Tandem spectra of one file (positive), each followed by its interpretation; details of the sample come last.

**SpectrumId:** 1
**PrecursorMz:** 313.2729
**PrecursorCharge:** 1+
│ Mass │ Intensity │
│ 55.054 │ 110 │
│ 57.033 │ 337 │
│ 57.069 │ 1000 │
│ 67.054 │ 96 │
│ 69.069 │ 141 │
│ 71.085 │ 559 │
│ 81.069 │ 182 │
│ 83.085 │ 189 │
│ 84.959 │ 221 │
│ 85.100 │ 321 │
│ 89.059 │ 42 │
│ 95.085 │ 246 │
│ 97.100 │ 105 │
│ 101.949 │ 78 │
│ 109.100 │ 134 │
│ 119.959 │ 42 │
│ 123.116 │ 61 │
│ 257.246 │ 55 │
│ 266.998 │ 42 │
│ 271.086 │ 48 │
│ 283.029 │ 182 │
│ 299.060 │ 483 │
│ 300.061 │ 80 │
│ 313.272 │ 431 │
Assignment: Tentatively the lipid MG 16:0 (C19H38O4, [M+H-H2O]+). Confidence 0.63. Elutes at 8.4 min.
Fragment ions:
  55.054 = C4H7+
  57.033 = C3H5O+
  57.069 = C4H9+
  67.054 = C5H7+
  69.069 = C5H9+
  71.085 = C5H11+
  81.069 = C6H9+
  83.085 = C6H11+
  85.100 = C6H13+
  95.085 = C7H11+
  97.100 = C7H13+
  109.100 = C8H13+
  123.116 = C9H15+
  257.246 = C16H33O2+
  313.272 = precursor

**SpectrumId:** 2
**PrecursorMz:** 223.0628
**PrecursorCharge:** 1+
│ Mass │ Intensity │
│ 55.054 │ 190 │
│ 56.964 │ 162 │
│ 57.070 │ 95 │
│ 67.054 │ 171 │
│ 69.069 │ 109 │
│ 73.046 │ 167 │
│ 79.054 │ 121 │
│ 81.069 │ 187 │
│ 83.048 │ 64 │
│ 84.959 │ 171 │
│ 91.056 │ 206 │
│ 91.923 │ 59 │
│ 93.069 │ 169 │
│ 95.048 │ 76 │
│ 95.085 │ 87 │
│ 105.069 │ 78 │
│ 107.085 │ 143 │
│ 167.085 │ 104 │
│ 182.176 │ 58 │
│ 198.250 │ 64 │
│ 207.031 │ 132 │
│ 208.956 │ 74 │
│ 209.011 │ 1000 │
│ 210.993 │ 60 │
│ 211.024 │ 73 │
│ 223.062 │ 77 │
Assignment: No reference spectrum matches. Formula: undetermined. Small ions: 107.085 C8H11+, 105.069 C8H9+, 95.085 C7H11+, 95.048 C6H7O+, 93.069 C7H9+, 83.048 C5H7O+, 81.069 C6H9+, 79.054 C6H7+, 69.069 C5H9+, 67.054 C5H7+, 57.070 C4H9+, 55.054 C4H7+. Elutes at 8.4 min.

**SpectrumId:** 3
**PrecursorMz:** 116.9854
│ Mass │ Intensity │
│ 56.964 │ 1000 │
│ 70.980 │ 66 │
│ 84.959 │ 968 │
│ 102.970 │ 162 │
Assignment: Likely inorganic or metal-containing ion. Confidence 0.80. Elutes at 8.4 min.

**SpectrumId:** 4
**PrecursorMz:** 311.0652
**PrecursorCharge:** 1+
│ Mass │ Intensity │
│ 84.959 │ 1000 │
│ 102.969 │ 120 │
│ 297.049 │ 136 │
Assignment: Likely inorganic or metal-containing ion. Confidence 0.80. Elutes at 8.4 min.

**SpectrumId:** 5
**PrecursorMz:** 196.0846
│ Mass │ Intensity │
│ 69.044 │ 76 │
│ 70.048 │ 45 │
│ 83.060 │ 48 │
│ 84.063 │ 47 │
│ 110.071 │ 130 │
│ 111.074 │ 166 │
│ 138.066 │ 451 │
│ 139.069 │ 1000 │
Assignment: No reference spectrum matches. Formula: undetermined. Small ions: 69.044 C3H5N2+. Elutes at 8.4 min.

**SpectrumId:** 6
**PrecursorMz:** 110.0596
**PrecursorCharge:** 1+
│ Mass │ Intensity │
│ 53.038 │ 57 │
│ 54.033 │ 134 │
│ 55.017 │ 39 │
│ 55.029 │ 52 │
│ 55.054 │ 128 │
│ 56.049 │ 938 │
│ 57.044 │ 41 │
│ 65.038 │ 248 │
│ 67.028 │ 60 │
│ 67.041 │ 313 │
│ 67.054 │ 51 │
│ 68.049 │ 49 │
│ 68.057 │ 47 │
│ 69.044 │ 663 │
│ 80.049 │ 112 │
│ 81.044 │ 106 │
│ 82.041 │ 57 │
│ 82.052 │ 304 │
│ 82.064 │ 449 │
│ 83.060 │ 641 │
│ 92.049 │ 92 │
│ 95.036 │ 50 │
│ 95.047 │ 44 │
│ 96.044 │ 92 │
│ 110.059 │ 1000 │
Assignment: Ion C6H8NO+, likely [M+H]+ of C6H7NO; structure open. Confidence 0.85. Elutes at 8.4 min.
Fragment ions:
  53.038 = C4H5+
  54.033 = C3H4N+
  55.017 = C3H3O+
  55.054 = C4H7+
  56.049 = C3H6N+
  65.038 = C5H5+
  67.054 = C5H7+
  68.049 = C4H6N+
  80.049 = C5H6N+
  82.064 = C5H8N+
  92.049 = C6H6N+
  96.044 = C5H6NO+
  110.059 = precursor

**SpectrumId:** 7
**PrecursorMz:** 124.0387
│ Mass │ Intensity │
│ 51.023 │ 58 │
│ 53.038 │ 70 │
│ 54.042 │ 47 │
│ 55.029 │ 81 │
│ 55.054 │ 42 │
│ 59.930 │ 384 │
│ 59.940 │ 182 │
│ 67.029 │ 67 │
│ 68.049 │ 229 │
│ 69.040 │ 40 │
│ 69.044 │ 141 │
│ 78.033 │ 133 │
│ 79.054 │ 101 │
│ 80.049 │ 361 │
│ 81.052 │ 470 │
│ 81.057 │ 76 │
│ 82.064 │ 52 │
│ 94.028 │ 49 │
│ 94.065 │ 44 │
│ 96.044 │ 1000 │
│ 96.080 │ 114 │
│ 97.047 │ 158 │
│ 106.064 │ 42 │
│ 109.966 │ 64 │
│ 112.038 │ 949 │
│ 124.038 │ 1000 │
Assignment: Ion C6H6NO2+, likely [M+H]+ of C6H5NO2; structure open. Confidence 0.79. Elutes at 8.4 min.
Fragment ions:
  51.023 = C4H3+
  53.038 = C4H5+
  68.049 = C4H6N+
  78.033 = C5H4N+
  80.049 = C5H6N+
  94.028 = C5H4NO+
  96.044 = C5H6NO+
  124.038 = precursor

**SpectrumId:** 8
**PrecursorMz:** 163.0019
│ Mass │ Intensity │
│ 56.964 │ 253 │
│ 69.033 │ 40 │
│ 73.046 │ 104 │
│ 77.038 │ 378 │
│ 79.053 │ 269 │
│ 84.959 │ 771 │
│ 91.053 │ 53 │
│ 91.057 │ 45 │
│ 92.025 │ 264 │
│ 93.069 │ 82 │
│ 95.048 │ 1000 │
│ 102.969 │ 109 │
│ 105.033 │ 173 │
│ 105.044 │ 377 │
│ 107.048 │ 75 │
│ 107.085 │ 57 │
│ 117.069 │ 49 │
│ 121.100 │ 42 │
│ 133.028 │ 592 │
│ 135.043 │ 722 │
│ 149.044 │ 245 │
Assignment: Reads as calcium adduct ion (CaC2H7N2O4+). Confidence 0.62. Elutes at 8.4 min.

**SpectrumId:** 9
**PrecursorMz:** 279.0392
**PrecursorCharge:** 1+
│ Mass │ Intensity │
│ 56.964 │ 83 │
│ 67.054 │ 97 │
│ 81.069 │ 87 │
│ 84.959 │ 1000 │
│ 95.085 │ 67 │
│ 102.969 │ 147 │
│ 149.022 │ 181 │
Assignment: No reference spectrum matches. Formula: undetermined. Small ions: 81.069 C6H9+, 67.054 C5H7+. Elutes at 8.4 min.

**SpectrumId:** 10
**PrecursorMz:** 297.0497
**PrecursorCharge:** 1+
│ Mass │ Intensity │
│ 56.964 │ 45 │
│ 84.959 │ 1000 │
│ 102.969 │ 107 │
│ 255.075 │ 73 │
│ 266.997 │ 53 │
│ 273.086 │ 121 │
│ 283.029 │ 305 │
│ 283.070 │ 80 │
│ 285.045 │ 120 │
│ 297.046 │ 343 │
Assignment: Likely inorganic or metal-containing ion. Confidence 0.80. Elutes at 8.4 min.

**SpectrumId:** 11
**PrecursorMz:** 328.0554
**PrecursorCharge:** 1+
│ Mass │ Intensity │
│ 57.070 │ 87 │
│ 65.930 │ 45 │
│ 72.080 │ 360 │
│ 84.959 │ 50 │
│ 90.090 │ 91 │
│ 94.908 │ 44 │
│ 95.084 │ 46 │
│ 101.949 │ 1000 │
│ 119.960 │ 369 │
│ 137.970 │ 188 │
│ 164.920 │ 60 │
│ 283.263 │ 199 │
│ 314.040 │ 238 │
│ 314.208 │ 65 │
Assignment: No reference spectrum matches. Formula: undetermined. Small ions: 90.090 C4H12NO+, 72.080 C4H10N+, 57.070 C4H9+. Elutes at 8.4 min.

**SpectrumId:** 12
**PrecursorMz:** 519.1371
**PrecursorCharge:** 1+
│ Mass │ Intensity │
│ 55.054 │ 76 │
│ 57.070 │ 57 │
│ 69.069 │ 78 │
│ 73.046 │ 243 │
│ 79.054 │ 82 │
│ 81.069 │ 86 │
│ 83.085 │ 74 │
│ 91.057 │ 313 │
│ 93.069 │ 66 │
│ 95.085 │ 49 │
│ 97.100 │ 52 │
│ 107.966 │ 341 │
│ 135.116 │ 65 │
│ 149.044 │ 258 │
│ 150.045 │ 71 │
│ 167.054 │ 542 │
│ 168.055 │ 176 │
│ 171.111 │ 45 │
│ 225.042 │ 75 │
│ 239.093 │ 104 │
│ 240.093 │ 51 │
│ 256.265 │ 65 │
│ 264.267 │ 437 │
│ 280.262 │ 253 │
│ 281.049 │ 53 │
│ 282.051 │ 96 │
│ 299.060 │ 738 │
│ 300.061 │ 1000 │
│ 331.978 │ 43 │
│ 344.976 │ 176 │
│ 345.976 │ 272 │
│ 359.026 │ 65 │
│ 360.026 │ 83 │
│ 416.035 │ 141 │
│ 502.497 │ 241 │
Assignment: Likely siloxane background ion. A better scan would help confirm this. Confidence 0.93. Elutes at 8.4 min.

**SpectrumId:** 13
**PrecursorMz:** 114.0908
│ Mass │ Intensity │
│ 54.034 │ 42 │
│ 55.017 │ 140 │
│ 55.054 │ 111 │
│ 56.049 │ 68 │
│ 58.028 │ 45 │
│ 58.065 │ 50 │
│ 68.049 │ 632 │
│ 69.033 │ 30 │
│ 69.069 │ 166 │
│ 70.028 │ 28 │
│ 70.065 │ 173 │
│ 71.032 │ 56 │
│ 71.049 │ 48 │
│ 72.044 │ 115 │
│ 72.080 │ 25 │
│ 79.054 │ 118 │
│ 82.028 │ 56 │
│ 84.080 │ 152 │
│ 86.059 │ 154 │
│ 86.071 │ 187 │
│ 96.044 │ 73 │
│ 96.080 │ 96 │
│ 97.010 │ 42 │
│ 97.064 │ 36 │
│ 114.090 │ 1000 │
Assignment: Ion C6H12NO+, likely [M+H]+ of C6H11NO; structure open. Confidence 0.72. Elutes at 8.4 min.
Possible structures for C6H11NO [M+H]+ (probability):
  33% Caprolactam, OC1=NCCCCC1
  5% 2-imino-4-methylpentanal, CC(C)CC(=N)C=O
  5% 2-iminohexanal, CCCCC(=N)C=O
  57% none of these
Fragment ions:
  54.034 = C3H4N+
  55.017 = C3H3O+
  55.054 = C4H7+
  56.049 = C3H6N+
  58.028 = C2H4NO+
  58.065 = C3H8N+
  68.049 = C4H6N+
  69.033 = C4H5O+
  69.069 = C5H9+
  70.028 = C3H4NO+
  70.065 = C4H8N+
  71.049 = C4H7O+
  72.044 = C3H6NO+
  72.080 = C4H10N+
  79.054 = C6H7+
  84.080 = C5H10N+
  86.059 = C4H8NO+
  96.080 = C6H10N+
  97.064 = C6H9O+
  114.090 = precursor

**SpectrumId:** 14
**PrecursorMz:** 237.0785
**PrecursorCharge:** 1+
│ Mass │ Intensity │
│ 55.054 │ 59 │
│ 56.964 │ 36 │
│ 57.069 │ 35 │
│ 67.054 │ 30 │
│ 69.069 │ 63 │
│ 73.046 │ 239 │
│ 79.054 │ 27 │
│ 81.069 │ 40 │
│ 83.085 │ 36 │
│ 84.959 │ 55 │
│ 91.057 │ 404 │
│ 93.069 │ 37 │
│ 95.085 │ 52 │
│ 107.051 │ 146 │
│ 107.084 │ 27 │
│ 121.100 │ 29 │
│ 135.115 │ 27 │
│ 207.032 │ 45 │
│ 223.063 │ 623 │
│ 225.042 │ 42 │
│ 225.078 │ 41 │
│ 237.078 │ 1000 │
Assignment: Likely siloxane background ion. Confidence 0.95. Elutes at 8.4 min.

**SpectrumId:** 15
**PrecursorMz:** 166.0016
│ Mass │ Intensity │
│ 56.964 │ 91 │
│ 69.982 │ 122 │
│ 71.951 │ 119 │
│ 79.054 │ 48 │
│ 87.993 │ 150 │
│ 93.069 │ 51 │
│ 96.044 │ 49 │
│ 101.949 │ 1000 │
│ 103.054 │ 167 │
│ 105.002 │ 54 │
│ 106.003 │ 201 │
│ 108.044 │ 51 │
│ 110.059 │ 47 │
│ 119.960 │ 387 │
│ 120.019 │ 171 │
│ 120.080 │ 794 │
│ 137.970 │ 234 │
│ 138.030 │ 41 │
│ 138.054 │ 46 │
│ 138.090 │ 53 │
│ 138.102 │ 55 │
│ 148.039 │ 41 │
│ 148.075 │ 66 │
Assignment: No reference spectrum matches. Formula: undetermined. Mass differences fit C2H4 to 137.970, C2H6O to 119.960. Elutes at 8.4 min.

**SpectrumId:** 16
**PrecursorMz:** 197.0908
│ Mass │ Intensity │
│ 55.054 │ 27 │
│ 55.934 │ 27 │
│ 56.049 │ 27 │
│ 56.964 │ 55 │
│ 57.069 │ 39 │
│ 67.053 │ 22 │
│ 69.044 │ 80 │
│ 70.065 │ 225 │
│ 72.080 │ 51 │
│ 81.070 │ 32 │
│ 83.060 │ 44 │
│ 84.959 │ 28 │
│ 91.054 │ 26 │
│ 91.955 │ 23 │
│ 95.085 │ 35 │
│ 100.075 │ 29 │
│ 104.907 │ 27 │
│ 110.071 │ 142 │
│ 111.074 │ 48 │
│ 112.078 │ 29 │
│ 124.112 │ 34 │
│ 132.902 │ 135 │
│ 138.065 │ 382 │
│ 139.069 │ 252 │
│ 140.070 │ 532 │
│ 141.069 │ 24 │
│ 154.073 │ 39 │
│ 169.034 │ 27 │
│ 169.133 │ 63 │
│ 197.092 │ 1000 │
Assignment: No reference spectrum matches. Formula: undetermined. Small ions: 138.065 C6H8N3O+, 100.075 C5H10NO+, 95.085 C7H11+, 83.060 C4H7N2+, 81.070 C6H9+, 72.080 C4H10N+, 70.065 C4H8N+, 69.044 C3H5N2+, 57.069 C4H9+, 56.049 C3H6N+, 55.054 C4H7+. Elutes at 8.4 min.

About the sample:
Species: Homo sapiens
MS platform: Orbitrap Fusion Lumos
Run details: group: suite 1 material B; extract: cold ethanol protein precipitation; method: C18 HSS T3, positive mode; material: plasma (NIST RM 8231 suite)
Dataset: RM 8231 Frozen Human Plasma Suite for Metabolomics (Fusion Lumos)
